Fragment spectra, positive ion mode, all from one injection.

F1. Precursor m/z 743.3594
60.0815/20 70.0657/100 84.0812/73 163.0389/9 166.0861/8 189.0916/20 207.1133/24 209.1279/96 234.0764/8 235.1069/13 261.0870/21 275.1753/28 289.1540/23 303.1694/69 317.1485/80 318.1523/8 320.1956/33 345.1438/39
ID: Fragments with one fitting formula: 84.0812 C5H10N+, 70.0657 C4H8N+, 60.0815 C3H10N+. Often a marker: 84.0812 (lysine or pipecolate immonium), 70.0657 (proline immonium); isomers are possible. No confident formula. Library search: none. Elutes at 442 s.

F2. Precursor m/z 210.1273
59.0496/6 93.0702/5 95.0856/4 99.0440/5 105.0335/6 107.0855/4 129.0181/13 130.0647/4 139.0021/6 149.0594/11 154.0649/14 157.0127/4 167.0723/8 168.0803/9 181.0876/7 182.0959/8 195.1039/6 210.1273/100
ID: The ion is C15H16N+. Another ion of the same compound would help confirm this. Elutes at 443 s.

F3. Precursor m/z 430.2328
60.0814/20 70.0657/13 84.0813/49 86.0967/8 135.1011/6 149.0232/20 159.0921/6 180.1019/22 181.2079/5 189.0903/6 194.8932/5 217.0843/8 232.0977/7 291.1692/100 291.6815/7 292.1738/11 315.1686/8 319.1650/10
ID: Fragments with one fitting formula: 159.0921 C10H11N2+, 135.1011 C6H15O3+, 86.0967 C5H12N+, 84.0813 C5H10N+, 70.0657 C4H8N+, 60.0814 C3H10N+. Often a marker: 84.0813 (lysine or pipecolate immonium); isomers are possible. Formula candidates: C23H32N3O5+ (78% of fragment height). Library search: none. Elutes at 447 s.

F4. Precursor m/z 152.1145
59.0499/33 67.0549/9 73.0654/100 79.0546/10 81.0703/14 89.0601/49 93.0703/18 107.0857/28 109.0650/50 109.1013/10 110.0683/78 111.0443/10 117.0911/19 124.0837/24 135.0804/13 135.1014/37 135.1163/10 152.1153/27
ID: Ion C10H15O+, likely [M+H]+ of C10H14O; structure open. What was isolated is the M+1 isotope of that ion. Elutes at 448 s.

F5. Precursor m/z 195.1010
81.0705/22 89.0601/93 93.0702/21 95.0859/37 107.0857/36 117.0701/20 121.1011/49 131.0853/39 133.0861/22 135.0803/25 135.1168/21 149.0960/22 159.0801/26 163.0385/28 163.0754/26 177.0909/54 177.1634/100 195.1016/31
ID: Ion C11H15O3+, likely [M+H]+ of C11H14O3; structure open. Elutes at 448 s.
Fragment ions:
  81.0705: C6H9+
  93.0702: C7H9+
  95.0859: C7H11+
  107.0857: C8H11+ loss of C3H4O3
  117.0701: C9H9+ loss of C2H6O3
  121.1011: C9H13+ loss of C2H2O3
  131.0853: C10H11+ loss of CH2O2 + H2O
  135.0803: C9H11O+ loss of C2H4O2
  149.0960: C10H13O+ loss of CH2O2
  159.0801: C11H11O+ loss of 2 H2O
  163.0754: C10H11O2+ loss of CH4O
  177.0909: C11H13O2+ loss of H2O
  195.1016: precursor

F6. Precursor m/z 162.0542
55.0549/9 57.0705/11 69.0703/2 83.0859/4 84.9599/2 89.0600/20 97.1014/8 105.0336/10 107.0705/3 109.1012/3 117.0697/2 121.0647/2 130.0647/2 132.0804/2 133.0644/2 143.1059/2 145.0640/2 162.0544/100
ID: Tentative composition C9H8NO2+. Elutes at 451 s.

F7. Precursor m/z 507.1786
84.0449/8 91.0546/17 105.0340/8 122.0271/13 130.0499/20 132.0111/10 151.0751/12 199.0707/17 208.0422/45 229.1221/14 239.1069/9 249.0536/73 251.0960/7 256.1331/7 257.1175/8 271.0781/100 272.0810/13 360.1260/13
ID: Fragments with one fitting formula: 130.0499 C5H8NO3+, 91.0546 C7H7+, 84.0449 C4H6NO+. Often a marker: 91.0546 (benzyl or tropylium); isomers are possible. No confident formula. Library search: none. Elutes at 466 s.

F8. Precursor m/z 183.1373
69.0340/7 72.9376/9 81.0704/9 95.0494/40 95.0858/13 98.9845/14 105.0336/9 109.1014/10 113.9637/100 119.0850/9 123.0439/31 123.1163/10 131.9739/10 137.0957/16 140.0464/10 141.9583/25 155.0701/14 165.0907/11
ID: Ion C11H19O2+, likely [M+H]+ of C11H18O2; structure open. Some main peaks are unassigned, so the spectrum may be mixed. Elutes at 467 s.

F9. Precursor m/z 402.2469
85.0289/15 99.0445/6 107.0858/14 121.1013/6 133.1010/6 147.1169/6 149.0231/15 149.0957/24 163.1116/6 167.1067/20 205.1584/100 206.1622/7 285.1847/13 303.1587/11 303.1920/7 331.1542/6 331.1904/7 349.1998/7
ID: Ion C20H36NO7+, likely [M+NH4]+ of C20H32O7; structure open. Elutes at 480 s.
Fragment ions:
  85.0289: C4H5O2+
  99.0445: C5H7O2+
  107.0858: C8H11+
  121.1013: C9H13+
  133.1010: C10H13+
  147.1169: C11H15+
  149.0231: C8H5O3+
  149.0957: C10H13O+
  163.1116: C11H15O+
  167.1067: C10H15O2+
  205.1584: C14H21O+
  285.1847: C19H25O2+
  303.1587: C18H23O4+ loss of C2H13NO3
  331.1904: C20H27O4+ loss of H9NO3
  349.1998: C20H29O5+ loss of 2 H2O + NH3

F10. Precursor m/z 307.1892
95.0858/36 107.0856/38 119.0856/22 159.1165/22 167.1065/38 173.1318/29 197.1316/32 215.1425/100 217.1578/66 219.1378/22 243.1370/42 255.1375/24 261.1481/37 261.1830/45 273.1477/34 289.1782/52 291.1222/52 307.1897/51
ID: Ion C18H27O4+, likely [M+H]+ of C18H26O4; structure open. Elutes at 492 s.
Fragment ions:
  95.0858: C7H11+
  107.0856: C8H11+
  119.0856: C9H11+
  159.1165: C12H15+
  167.1065: C10H15O2+
  173.1318: C13H17+
  197.1316: C15H17+
  215.1425: C15H19O+ loss of C3H8O3
  217.1578: C15H21O+ loss of C3H6O3
  219.1378: C14H19O2+ loss of C4H8O2
  243.1370: C16H19O2+ loss of C2H8O2
  255.1375: C17H19O2+ loss of CH8O2
  261.1481: C16H21O3+ loss of C2H6O
  273.1477: C17H21O3+ loss of CH6O
  307.1897: precursor

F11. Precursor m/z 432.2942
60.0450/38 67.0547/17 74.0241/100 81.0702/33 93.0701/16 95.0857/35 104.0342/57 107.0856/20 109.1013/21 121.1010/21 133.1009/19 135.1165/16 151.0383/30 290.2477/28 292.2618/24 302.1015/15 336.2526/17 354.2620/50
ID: Likely 4-acetyloxy-2-amino-3,5,14-trihydroxyicos-6-enoic acid, CCCCCCC(O)CCCCCCC=CC(O)C(OC(C)=O)C(O)C(N)C(=O)O or a close isomer (C22H41NO7, [M+H]+). Elutes at 493 s.
Chance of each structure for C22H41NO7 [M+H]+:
  Sphingofungin C, CCCCCCC(O)CCCCCCC=CC(OC(C)=O)C(O)C(O)C(N)C(=O)O 0.21
  4-acetyloxy-2-amino-3,5,14-trihydroxyicos-6-enoic acid, CCCCCCC(O)CCCCCCC=CC(O)C(OC(C)=O)C(O)C(N)C(=O)O 0.04
  other 0.75
Fragment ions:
  60.0450: C2H6NO+
  67.0547: C5H7+
  74.0241: C2H4NO2+
  81.0702: C6H9+
  93.0701: C7H9+
  95.0857: C7H11+
  104.0342: C3H6NO3+
  107.0856: C8H11+
  109.1013: C8H13+
  121.1010: C9H13+
  133.1009: C10H13+
  135.1165: C10H15+
  151.0383: C8H7O3+
  290.2477: C19H32NO+
  336.2526: C20H34NO3+ loss of C2H8O4

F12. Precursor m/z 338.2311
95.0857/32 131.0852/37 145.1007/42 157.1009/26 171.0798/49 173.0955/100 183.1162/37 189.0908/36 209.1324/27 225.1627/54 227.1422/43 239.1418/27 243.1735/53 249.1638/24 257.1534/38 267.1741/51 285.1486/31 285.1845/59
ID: Ion C19H32NO4+, likely [M+NH4]+ of C19H28O4; structure open. Elutes at 495 s.
Fragment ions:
  95.0857: C7H11+
  131.0852: C10H11+
  145.1007: C11H13+
  157.1009: C12H13+
  171.0798: C12H11O+
  173.0955: C12H13O+
  183.1162: C14H15+
  209.1324: C16H17+
  225.1627: C17H21+
  227.1422: C16H19O+
  243.1735: C17H23O+ loss of C2H9NO3
  249.1638: C19H21+ loss of H11NO4
  257.1534: C17H21O2+ loss of C2H11NO2
  267.1741: C19H23O+ loss of H9NO3
  285.1845: C19H25O2+ loss of 2 H2O + NH3

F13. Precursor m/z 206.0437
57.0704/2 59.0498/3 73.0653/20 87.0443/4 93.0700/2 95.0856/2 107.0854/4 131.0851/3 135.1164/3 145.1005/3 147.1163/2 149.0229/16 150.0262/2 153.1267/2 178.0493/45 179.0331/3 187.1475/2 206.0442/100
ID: Tentatively xanthurenic acid, O=C(O)c1cc(O)c2cccc(O)c2n1 (C10H7NO4, [M+H]+). Elutes at 496 s.
Chance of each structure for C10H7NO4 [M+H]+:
  xanthurenic acid, O=C(O)c1cc(O)c2cccc(O)c2n1 0.58
  4,8-dioxo-1,5-dihydroquinoline-2-carboxylic acid, O=C(O)c1cc(=O)c2c([nH]1)C(=O)C=CC2 0.05
  other 0.37
Fragment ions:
  149.0229: C8H5O3+ loss of C2H3NO
  178.0493: C9H8NO3+ loss of CO
  179.0331: C9H7O4+ loss of HCN
  206.0442: precursor

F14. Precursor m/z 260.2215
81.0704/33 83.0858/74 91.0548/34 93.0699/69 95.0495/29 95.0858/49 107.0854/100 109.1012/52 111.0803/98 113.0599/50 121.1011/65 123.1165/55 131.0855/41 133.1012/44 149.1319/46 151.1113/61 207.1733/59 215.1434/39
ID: Ion C14H30NO3+, likely [M+NH4]+ of C14H26O3; structure open. Elutes at 504 s.
Fragment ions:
  81.0704: C6H9+
  83.0858: C6H11+
  91.0548: C7H7+
  93.0699: C7H9+
  95.0495: C6H7O+
  95.0858: C7H11+
  107.0854: C8H11+
  109.1012: C8H13+
  111.0803: C7H11O+
  113.0599: C6H9O2+
  121.1011: C9H13+
  123.1165: C9H15+
  131.0855: C10H11+
  133.1012: C10H13+
  149.1319: C11H17+

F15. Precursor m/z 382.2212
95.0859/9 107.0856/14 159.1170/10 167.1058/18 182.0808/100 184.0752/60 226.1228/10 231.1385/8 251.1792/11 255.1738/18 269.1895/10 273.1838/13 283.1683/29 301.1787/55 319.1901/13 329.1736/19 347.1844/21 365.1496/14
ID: Losses from the precursor: H2O + NH3 to 347.1844. Formula candidates: C20H32NO6+ (87% of fragment height). Top candidate: [M+NH4]+ of C20H28O6. If C20H32NO6+: assigned ions: 347.1844 C20H27O5+, 329.1736 C20H25O4+, 319.1901 C19H27O4+, 301.1787 C19H25O3+, 283.1683 C19H23O2+, 273.1838 C18H25O2+, 269.1895 C19H25O+, 255.1738 C18H23O+, 251.1792 C19H23+, 231.1385 C15H19O2+, 184.0752 C12H10NO+, 182.0808 C9H12NO3+, 167.1058 C10H15O2+, 159.1170 C12H15+, 107.0856 C8H11+, 95.0859 C7H11+. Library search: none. Elutes at 507 s.

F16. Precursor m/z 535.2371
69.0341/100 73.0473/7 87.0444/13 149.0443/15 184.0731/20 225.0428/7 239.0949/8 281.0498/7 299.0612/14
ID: Tentative composition C24H39O13+. Elutes at 511 s.
Fragment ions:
  69.0341: C4H5O+
  87.0444: C4H7O2+
  149.0443: C5H9O5+
  184.0731: C9H12O4+•
  281.0498: C9H13O10+
  299.0612: C9H15O11+

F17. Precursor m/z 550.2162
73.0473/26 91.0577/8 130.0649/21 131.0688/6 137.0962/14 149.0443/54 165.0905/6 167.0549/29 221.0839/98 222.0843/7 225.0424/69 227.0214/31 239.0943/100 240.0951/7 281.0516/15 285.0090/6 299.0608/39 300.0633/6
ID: Fragments with one fitting formula: 137.0962 C9H13O+, 130.0649 C9H8N+. Often a marker: 130.0649 (indole methylene); isomers are possible. No confident formula. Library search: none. Elutes at 535 s.

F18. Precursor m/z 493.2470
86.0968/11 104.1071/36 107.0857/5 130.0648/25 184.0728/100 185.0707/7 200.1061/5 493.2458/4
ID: Fragments with one fitting formula: 130.0648 C9H8N+, 104.1071 C5H14NO+, 86.0968 C5H12N+. Often a marker: 130.0648 (indole methylene), 104.1071 (choline); isomers are possible. No confident formula. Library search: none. Elutes at 540 s.

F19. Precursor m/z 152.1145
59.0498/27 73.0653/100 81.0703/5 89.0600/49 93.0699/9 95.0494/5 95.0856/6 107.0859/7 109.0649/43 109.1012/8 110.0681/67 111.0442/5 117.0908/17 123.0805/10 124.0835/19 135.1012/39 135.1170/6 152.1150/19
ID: The ion is C10H15O+. What was isolated is the M+1 isotope of that ion. Elutes at 544 s.

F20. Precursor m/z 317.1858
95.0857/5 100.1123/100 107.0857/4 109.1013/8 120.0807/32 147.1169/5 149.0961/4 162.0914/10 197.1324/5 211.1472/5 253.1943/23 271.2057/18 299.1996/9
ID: Fragments with one fitting formula: 120.0807 C8H10N+, 109.1013 C8H13+, 100.1123 C6H14N+. Often a marker: 120.0807 (phenylalanine immonium); isomers are possible. No confident formula. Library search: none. Elutes at 554 s.

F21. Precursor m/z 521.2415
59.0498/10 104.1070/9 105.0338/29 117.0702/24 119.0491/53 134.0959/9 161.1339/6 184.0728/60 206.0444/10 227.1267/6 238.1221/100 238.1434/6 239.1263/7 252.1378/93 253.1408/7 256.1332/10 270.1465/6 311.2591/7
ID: Fragments with one fitting formula: 134.0959 C9H12N+, 117.0702 C9H9+, 104.1070 C5H14NO+, 59.0498 C3H7O+. Formula candidates: C25H37N4O6S+ (94% of fragment height). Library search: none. Elutes at 579 s.

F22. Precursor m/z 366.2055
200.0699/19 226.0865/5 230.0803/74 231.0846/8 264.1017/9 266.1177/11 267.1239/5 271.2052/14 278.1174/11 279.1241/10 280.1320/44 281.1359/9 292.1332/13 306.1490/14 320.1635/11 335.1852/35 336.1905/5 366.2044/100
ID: [M+H]+ of C23H27NO3; a weak lead is Leporin A, CC=CC1Oc2c(-c3ccccc3)cn(OC)c(=O)c2C2C(C)CCCC12 or something close to it. Elutes at 583 s.
Chance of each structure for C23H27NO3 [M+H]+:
  Leporin A, CC=CC1Oc2c(-c3ccccc3)cn(OC)c(=O)c2C2C(C)CCCC12 0.31
  CC=CC1Oc2c(-c3ccccc3)cn(OC)c(=O)c2C2CC(C)CCC12 0.04
  C=CC1(C)CC(C)=CC(C)C1c1c(O)c(-c2ccccc2)cn(OC)c1=O (in silico) 0.03
  other 0.62
Fragment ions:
  200.0699: C12H10NO2+
  226.0865: C14H12NO2+
  230.0803: C13H12NO3+
  264.1017: C17H14NO2+
  266.1177: C17H16NO2+
  278.1174: C18H16NO2+ loss of C5H12O
  279.1241: C18H17NO2+•
  280.1320: C18H18NO2+ loss of C5H10O
  292.1332: C19H18NO2+ loss of C4H10O
  306.1490: C20H20NO2+ loss of C3H8O
  320.1635: C21H22NO2+ loss of C2H6O
  366.2044: precursor

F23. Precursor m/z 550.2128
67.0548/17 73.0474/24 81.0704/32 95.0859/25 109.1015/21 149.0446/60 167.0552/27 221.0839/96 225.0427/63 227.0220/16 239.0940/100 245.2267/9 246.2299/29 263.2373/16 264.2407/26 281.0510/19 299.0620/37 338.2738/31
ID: Fragments with one fitting formula: 149.0446 C5H9O5+, 109.1015 C8H13+, 95.0859 C7H11+, 81.0704 C6H9+, 67.0548 C5H7+. No confident formula. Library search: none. Elutes at 588 s.

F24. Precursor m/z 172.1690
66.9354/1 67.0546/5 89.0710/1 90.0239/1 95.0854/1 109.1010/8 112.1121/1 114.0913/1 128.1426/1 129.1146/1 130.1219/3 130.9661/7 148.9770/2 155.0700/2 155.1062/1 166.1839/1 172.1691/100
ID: Ion C10H22NO+, likely [M+H]+ of C10H21NO; structure open. Elutes at 596 s.
Fragment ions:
  67.0546: C5H7+
  95.0854: C7H11+ loss of C3H11NO
  109.1010: C8H13+ loss of C2H9NO
  112.1121: C7H14N+ loss of C3H8O
  114.0913: C6H12NO+ loss of C4H10
  128.1426: C8H18N+ loss of C2H4O
  130.1219: C7H16NO+ loss of C3H6
  172.1691: precursor

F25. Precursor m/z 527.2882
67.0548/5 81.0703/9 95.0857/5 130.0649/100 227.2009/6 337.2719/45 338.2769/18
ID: Fragments with one fitting formula: 130.0649 C9H8N+, 81.0703 C6H9+, 67.0548 C5H7+. Often a marker: 130.0649 (indole methylene); isomers are possible. No confident formula. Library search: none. Elutes at 597 s.

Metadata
Listed for the study as a whole: Bacteria, Fungi
Acquired on: Q Exactive Plus
Setting: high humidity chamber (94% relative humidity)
Material: building material coupon swab
Project: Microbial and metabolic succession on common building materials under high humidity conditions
